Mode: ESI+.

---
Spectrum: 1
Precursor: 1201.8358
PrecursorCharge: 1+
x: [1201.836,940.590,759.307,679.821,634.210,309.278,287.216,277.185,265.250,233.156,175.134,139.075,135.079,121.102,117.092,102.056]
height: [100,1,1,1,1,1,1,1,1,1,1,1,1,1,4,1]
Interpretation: Tentatively CC(O)COC(C)COC(C)COC(C)COC(C)COC(C)COC(C)COC(C)COC(C)COC(C)COC(C)COC(C)COC(C)COC(C)COC(C)COC(C)COC(C)COC(C)COC(C)COC(C)CO (C60H122O21, [M+Na]+). Another ion of the same compound would help confirm this. Confidence 0.60. tR 5.8 min.
Peak formulas, by exact mass: 117.092 C6H13O2+ | 121.102 C9H13+ | 139.075 C8H11O2+ | 175.134 C9H19O3+ | 265.250 C16H34NaO+ | 309.278 C20H37O2+ | 1201.836 precursor

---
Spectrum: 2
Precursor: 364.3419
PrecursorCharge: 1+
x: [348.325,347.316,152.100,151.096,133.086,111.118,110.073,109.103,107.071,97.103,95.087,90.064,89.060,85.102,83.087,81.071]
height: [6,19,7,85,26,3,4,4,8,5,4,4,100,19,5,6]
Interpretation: Tentatively 2-[2-(2-tetradecoxyethoxy)ethoxy]ethanol, CCCCCCCCCCCCCCOCCOCCOCCO or a related isomer (C20H42O4, [M+NH4]+). Likely class: Organooxygen compounds. Confidence 0.60. tR 5.8 min.
Structure candidates for C20H42O4 [M+NH4]+, most likely first: 2-[2-(2-tetradecoxyethoxy)ethoxy]ethanol, CCCCCCCCCCCCCCOCCOCCOCCO, p=0.60 | something else, p=0.40
Peak formulas, by exact mass: 81.071 C6H9+ | 85.102 C6H13+ | 107.071 C4H11O3+ | 151.096 C6H15O4+ | 347.316 C20H43O4+ (NH3 lost)

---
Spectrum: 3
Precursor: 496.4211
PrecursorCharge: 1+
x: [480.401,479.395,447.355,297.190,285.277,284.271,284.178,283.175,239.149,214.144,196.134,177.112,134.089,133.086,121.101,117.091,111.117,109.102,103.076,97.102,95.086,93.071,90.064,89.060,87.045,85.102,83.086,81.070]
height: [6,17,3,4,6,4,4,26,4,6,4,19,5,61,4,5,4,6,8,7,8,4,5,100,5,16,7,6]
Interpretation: Tentative composition C26H58NO7+. Confidence 0.67. tR 5.8 min.
Structure candidates for C26H54O7 [M+NH4]+, most likely first: 3,6,9,12,15,18-Hexaoxadotriacontan-1-ol, CCCCCCCCCCCCCCOCCOCCOCCOCCOCCOCCO, p=0.41 | something else, p=0.59
Peak formulas, by exact mass: 81.070 C6H9+ | 83.086 C6H11+ | 85.102 C6H13+ | 87.045 C4H7O2+ | 95.086 C7H11+ | 97.102 C7H13+ | 103.076 C5H11O2+ | 109.102 C8H13+ | 117.091 C6H13O2+ | 196.134 C11H18NO2+ | 214.144 C11H20NO3+ | 239.149 C10H23O6+ | 283.175 C12H27O7+ | 479.395 C26H55O7+ (NH3 lost)

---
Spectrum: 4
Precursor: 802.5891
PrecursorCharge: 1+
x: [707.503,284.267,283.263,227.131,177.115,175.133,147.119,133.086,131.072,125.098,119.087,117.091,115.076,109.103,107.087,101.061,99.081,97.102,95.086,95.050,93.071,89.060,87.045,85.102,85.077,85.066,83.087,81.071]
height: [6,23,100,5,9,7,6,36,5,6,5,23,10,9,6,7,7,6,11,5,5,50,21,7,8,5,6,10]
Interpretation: C40H84NO14+; most likely C40H80O14 as [M+NH4]+. No structure assigned. A better scan would help confirm this. Confidence 0.80. tR 5.8 min.
Structure candidates for C40H80O14 [M+NH4]+, most likely first: CCCCCCCCCCCCCCCCOCCOCCOCCOCCOCCOCCOCCOCCOCCOCCOCCOCC(=O)O, p=0.42 | something else, p=0.58
Peak formulas, by exact mass: 81.071 C6H9+ | 85.102 C6H13+ | 87.045 C4H7O2+ | 89.060 C4H9O2+ | 95.086 C7H11+ | 97.102 C7H13+ | 99.081 C6H11O+ | 115.076 C6H11O2+ | 117.091 C6H13O2+ | 133.086 C6H13O3+ | 175.133 C9H19O3+ | 283.263 C18H35O2+

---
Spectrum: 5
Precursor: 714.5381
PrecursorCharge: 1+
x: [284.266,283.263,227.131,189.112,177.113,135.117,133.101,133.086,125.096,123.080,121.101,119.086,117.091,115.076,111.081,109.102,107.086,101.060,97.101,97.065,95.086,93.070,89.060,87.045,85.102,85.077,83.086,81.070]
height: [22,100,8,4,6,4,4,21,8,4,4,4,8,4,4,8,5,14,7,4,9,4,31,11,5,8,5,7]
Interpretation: Tentatively CCCCCCCCCCCCCCCC(=O)OCCOCCOCCOCCOCCOCCOCCOCCOCCOCCO or a related isomer (C36H72O12, [M+NH4]+). A better scan would help confirm this. Confidence 0.59. tR 5.8 min.
Structure candidates for C36H72O12 [M+NH4]+, most likely first: CCCCCCCCCCCCCCCC(=O)OCCOCCOCCOCCOCCOCCOCCOCCOCCOCCO, p=0.59 | something else, p=0.41
Peak formulas, by exact mass: 81.070 C6H9+ | 83.086 C6H11+ | 85.102 C6H13+ | 87.045 C4H7O2+ | 89.060 C4H9O2+ | 95.086 C7H11+ | 97.065 C6H9O+ | 97.101 C7H13+ | 101.060 C5H9O2+ | 107.086 C8H11+ | 109.102 C8H13+ | 115.076 C6H11O2+ | 117.091 C6H13O2+ | 133.086 C6H13O3+ | 133.101 C10H13+ | 177.113 C8H17O4+ | 189.112 C9H17O4+ | 283.263 C18H35O2+

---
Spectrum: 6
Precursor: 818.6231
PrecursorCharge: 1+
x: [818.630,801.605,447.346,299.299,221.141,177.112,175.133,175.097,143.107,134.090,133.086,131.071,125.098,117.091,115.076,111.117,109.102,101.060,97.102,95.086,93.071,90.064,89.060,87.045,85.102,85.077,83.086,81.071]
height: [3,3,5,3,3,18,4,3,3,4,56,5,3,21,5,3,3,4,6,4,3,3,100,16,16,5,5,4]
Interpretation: C41H88NO14+; most likely C41H84O14 as [M+NH4]+. No structure assigned. Confidence 0.81. tR 5.8 min.
Structure candidates for C41H84O14 [M+NH4]+, most likely first: CCCCCCCCCCCCCCCOCCOCCOCCOCCOCCOCCOCCOCCOCCOCCOCCOCCOCCO, p=0.50 | something else, p=0.50
Peak formulas, by exact mass: 81.071 C6H9+ | 83.086 C6H11+ | 85.102 C6H13+ | 87.045 C4H7O2+ | 89.060 C4H9O2+ | 97.102 C7H13+ | 101.060 C5H9O2+ | 115.076 C6H11O2+ | 117.091 C6H13O2+ | 131.071 C6H11O3+ | 133.086 C6H13O3+ | 177.112 C8H17O4+ | 447.346 C28H47O4+ | 818.630 precursor

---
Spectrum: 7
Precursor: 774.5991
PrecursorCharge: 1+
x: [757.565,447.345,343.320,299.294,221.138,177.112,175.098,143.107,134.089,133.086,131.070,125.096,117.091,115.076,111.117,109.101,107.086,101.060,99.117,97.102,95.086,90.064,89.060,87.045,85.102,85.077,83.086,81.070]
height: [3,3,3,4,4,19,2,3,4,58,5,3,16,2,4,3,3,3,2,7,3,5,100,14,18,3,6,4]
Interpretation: By mass alone: 133.086 C6H13O3+, 117.091 C6H13O2+, 97.102 C7H13+, 89.060 C4H9O2+, 87.045 C4H7O2+, 85.102 C6H13+, 83.086 C6H11+. Commonly read as 133.086 (polyethylene glycol unit), 89.060 (polyethylene glycol unit), though other structures fit. tR 5.8 min.

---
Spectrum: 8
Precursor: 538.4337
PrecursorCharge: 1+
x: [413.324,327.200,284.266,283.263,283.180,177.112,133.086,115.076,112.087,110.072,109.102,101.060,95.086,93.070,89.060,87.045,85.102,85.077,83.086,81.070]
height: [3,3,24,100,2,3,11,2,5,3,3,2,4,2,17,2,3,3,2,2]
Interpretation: Tentatively CCCCCCCCCCCCCCCC(=O)OCCOCCOCCOCCOCCOCCO or a related isomer (C28H56O8, [M+NH4]+). Confidence 0.55. tR 5.8 min.
Structure candidates for C28H56O8 [M+NH4]+, most likely first: CCCCCCCCCCCCCCCC(=O)OCCOCCOCCOCCOCCOCCO, p=0.55 | something else, p=0.45
Peak formulas, by exact mass: 95.086 C7H11+ | 283.263 C18H35O2+

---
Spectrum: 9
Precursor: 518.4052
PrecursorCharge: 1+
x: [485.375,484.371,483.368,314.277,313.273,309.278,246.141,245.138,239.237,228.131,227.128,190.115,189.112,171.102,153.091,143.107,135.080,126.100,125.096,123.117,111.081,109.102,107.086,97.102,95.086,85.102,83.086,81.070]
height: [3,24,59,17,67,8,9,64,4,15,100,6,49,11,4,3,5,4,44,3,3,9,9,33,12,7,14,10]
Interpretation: Tentative composition C28H56NO7+. tR 5.9 min.
Peak formulas, by exact mass: 81.070 C6H9+ | 83.086 C6H11+ | 85.102 C6H13+ | 95.086 C7H11+ | 97.102 C7H13+ | 107.086 C8H11+ | 109.102 C8H13+ | 153.091 C9H13O2+ | 171.102 C9H15O3+ | 189.112 C9H17O4+ | 227.128 C12H19O4+ | 239.237 C16H31O+ | 245.138 C12H21O5+ | 309.278 C20H37O2+ | 313.273 C19H37O3+ | 483.368 C28H51O6+ (H2O + NH3 lost)

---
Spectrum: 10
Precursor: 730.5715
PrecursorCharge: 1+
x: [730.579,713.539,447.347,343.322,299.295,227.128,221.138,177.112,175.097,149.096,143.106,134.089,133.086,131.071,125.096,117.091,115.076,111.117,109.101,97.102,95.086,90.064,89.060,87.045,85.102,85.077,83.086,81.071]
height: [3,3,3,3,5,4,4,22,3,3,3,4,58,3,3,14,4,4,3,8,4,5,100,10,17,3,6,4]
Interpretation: Tentatively CCCCCCCCCCCCCCCOCCOCCOCCOCCOCCOCCOCCOCCOCCOCCOCCO or a related isomer (C37H76O12, [M+NH4]+). Likely class: Organooxygen compounds. Confidence 0.52. tR 5.9 min.
Structure candidates for C37H76O12 [M+NH4]+, most likely first: CCCCCCCCCCCCCCCOCCOCCOCCOCCOCCOCCOCCOCCOCCOCCOCCO, p=0.41 | something else, p=0.59
Peak formulas, by exact mass: 83.086 C6H11+ | 85.102 C6H13+ | 87.045 C4H7O2+ | 89.060 C4H9O2+ | 97.102 C7H13+ | 117.091 C6H13O2+ | 133.086 C6H13O3+ | 177.112 C8H17O4+ | 221.138 C10H21O5+ | 227.128 C12H19O4+ | 299.295 C19H39O2+

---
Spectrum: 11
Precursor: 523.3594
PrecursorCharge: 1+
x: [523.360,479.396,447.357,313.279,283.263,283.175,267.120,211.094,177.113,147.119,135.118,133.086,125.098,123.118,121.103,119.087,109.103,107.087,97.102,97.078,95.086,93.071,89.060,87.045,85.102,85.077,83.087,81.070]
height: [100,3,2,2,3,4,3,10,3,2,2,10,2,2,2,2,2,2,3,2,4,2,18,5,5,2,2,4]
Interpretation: Tentative composition C28H52NaO7+. tR 5.9 min.
Peak formulas, by exact mass: 81.070 C6H9+ | 85.102 C6H13+ | 87.045 C4H7O2+ | 95.086 C7H11+ | 97.102 C7H13+ | 211.094 C9H16NaO4+ | 267.120 C12H20NaO5+ | 283.175 C12H27O7+ | 283.263 C18H35O2+ | 523.360 precursor

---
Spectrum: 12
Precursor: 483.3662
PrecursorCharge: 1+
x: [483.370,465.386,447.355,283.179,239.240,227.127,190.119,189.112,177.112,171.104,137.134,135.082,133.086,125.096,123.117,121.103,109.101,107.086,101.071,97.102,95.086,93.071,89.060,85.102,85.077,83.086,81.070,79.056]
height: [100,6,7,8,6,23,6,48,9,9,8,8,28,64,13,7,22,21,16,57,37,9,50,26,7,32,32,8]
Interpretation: Tentative composition C28H51O6+. Possibly formed in the source. Confidence 0.85. tR 5.9 min.
Peak formulas, by exact mass: 81.070 C6H9+ | 83.086 C6H11+ | 85.102 C6H13+ | 93.071 C7H9+ | 95.086 C7H11+ | 97.102 C7H13+ | 107.086 C8H11+ | 109.101 C8H13+ | 123.117 C9H15+ | 189.112 C9H17O4+ | 227.127 C12H19O4+ | 483.370 precursor

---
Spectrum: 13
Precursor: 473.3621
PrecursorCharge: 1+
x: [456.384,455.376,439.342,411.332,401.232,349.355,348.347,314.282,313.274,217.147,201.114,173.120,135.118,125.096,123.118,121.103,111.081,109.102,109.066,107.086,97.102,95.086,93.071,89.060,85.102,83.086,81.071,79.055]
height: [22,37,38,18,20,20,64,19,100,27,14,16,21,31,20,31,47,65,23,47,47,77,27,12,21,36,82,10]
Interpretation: The ion is C30H49O4+. A better scan would help confirm this. Confidence 0.92. tR 5.9 min.
Peak formulas, by exact mass: 81.071 C6H9+ | 83.086 C6H11+ | 95.086 C7H11+ | 97.102 C7H13+ | 107.086 C8H11+ | 109.102 C8H13+ | 111.081 C7H11O+ | 313.274 C19H37O3+

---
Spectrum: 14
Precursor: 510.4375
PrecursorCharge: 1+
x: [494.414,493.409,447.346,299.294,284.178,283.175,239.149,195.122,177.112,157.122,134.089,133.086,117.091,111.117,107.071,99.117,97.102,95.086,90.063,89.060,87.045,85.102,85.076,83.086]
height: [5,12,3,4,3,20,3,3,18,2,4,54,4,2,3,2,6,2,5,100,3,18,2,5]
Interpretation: Tentatively CCCCCCCCCCCCCCCOCCOCCOCCOCCOCCOCCO or a related isomer (C27H56O7, [M+NH4]+). Confidence 0.51. tR 5.9 min.
Structure candidates for C27H56O7 [M+NH4]+, most likely first: CCCCCCCCCCCCCCCOCCOCCOCCOCCOCCOCCO, p=0.51 | something else, p=0.49
Peak formulas, by exact mass: 83.086 C6H11+ | 85.102 C6H13+ | 97.102 C7H13+ | 117.091 C6H13O2+ | 283.175 C12H27O7+ | 493.409 C27H57O7+ (NH3 lost)

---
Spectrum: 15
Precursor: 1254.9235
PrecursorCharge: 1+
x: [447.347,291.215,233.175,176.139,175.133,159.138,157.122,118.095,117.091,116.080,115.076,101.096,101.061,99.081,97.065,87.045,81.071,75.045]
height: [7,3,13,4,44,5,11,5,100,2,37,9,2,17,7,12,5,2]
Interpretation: [M+NH4]+ of C63H128O22, probably CC(O)COC(C)COC(C)COC(C)COC(C)COC(C)COC(C)COC(C)COC(C)COC(C)COC(C)COC(C)COC(C)COC(C)COC(C)COC(C)COC(C)COC(C)COC(C)COC(C)COC(C)CO. Confidence 0.76. tR 5.9 min.
Structure candidates for C63H128O22 [M+NH4]+, most likely first: CC(O)COC(C)COC(C)COC(C)COC(C)COC(C)COC(C)COC(C)COC(C)COC(C)COC(C)COC(C)COC(C)COC(C)COC(C)COC(C)COC(C)COC(C)COC(C)COC(C)COC(C)CO, p=0.76 | something else, p=0.24
Peak formulas, by exact mass: 81.071 C6H9+ | 87.045 C4H7O2+ | 97.065 C6H9O+ | 99.081 C6H11O+ | 101.096 C6H13O+ | 115.076 C6H11O2+ | 117.091 C6H13O2+ | 157.122 C9H17O2+ | 159.138 C9H19O2+ | 175.133 C9H19O3+ | 233.175 C12H25O4+ | 447.347 C28H47O4+

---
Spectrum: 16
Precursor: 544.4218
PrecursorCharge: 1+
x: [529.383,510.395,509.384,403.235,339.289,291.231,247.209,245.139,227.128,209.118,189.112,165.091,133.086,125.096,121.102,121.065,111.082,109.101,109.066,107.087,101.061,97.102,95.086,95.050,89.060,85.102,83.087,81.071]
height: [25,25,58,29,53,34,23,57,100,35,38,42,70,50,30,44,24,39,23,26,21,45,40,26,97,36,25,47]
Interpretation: Tentative composition C30H58NO7+. A better scan would help confirm this. Confidence 0.59. tR 5.9 min.
Peak formulas, by exact mass: 85.102 C6H13+ | 95.050 C6H7O+ | 95.086 C7H11+ | 97.102 C7H13+ | 109.101 C8H13+ | 121.065 C8H9O+ | 121.102 C9H13+ | 165.091 C10H13O2+ | 189.112 C9H17O4+ | 209.118 C12H17O3+ | 227.128 C12H19O4+ | 245.139 C12H21O5+ | 291.231 C19H31O2+ | 339.289 C21H39O3+ | 509.384 C30H53O6+ (H2O + NH3 lost)

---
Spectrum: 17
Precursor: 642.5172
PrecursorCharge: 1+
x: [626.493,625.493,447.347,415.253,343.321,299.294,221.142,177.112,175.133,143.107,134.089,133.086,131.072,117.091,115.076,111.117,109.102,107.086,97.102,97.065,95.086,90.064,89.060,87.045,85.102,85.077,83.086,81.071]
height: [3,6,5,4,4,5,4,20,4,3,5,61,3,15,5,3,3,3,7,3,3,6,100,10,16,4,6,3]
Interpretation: Tentatively CCCCCCCCCCCCCCCOCCOCCOCCOCCOCCOCCOCCOCCOCCO or a related isomer (C33H68O10, [M+NH4]+). Likely class: Organooxygen compounds. Confidence 0.51. tR 5.9 min.
Structure candidates for C33H68O10 [M+NH4]+, most likely first: CCCCCCCCCCCCCCCOCCOCCOCCOCCOCCOCCOCCOCCOCCO, p=0.51 | something else, p=0.49
Peak formulas, by exact mass: 83.086 C6H11+ | 85.102 C6H13+ | 87.045 C4H7O2+ | 89.060 C4H9O2+ | 97.102 C7H13+ | 115.076 C6H11O2+ | 117.091 C6H13O2+ | 133.086 C6H13O3+ | 175.133 C9H19O3+ | 177.112 C8H17O4+ | 299.294 C19H39O2+

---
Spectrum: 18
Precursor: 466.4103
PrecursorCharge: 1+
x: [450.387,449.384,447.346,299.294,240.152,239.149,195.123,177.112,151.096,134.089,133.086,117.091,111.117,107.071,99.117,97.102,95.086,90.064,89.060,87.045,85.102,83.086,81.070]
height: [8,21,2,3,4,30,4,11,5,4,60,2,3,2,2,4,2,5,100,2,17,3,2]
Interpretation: Tentatively CCCCCCCCCCCCCCCOCCOCCOCCOCCOCCO or a related isomer (C25H52O6, [M+NH4]+). Likely class: Organooxygen compounds. Confidence 0.54. tR 5.9 min.
Structure candidates for C25H52O6 [M+NH4]+, most likely first: CCCCCCCCCCCCCCCOCCOCCOCCOCCOCCO, p=0.54 | something else, p=0.46
Peak formulas, by exact mass: 85.102 C6H13+ | 151.096 C6H15O4+ | 239.149 C10H23O6+ | 449.384 C25H53O6+ (NH3 lost)

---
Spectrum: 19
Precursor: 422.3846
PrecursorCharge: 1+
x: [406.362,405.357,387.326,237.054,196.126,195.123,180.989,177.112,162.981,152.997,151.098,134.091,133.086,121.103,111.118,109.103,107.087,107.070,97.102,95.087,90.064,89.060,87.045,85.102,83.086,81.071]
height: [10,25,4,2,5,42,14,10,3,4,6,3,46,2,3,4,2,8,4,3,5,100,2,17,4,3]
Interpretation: Tentatively 2-[2-[2-(2-pentadecoxyethoxy)ethoxy]ethoxy]ethanol, CCCCCCCCCCCCCCCOCCOCCOCCOCCO or a related isomer (C23H48O5, [M+NH4]+). Likely class: Organooxygen compounds. Confidence 0.53. tR 5.9 min.
Structure candidates for C23H48O5 [M+NH4]+, most likely first: 2-[2-[2-(2-pentadecoxyethoxy)ethoxy]ethoxy]ethanol, CCCCCCCCCCCCCCCOCCOCCOCCOCCO, p=0.53 | something else, p=0.47
Peak formulas, by exact mass: 85.102 C6H13+ | 97.102 C7H13+ | 107.070 C4H11O3+ | 195.123 C8H19O5+ | 405.357 C23H49O5+ (NH3 lost)

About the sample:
Sample origin: Homo sapiens
MS platform: Q Exactive
Preparation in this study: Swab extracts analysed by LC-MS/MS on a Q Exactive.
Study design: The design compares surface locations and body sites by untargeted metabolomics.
Run details: material: skin swab
Project: MS Human habitat Group 3
